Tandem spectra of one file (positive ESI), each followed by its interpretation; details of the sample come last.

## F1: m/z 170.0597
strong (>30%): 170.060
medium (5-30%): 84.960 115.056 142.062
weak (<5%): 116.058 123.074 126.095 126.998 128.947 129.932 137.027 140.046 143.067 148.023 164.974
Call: Ion formula C11H8NO+; adduct and structure open. May be an in-source fragment. RT 1.4 min.

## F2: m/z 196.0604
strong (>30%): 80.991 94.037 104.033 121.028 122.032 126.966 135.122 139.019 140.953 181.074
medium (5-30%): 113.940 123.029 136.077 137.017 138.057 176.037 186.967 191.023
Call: Ion formula C9H10NO4+; adduct and structure open. RT 1.5 min.

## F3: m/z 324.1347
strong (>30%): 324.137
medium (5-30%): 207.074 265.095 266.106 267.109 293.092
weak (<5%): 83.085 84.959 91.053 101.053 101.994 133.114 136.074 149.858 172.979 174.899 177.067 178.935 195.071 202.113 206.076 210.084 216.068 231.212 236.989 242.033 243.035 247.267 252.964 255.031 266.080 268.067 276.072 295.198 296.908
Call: Losses from the precursor: CH5N to 293.092. By mass alone: 83.085 C6H11+. RT 1.8 min.

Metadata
Organism or sample type: Homo sapiens
Instrument: maXis 4G
Preparation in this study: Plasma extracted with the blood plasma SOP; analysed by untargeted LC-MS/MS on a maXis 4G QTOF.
Clinical group: healthy
Material: blood plasma
Dataset: Nobel twin study blood plasma
Keywords: blood, serum, twins, NAFLD, Cirrhosis
Accession: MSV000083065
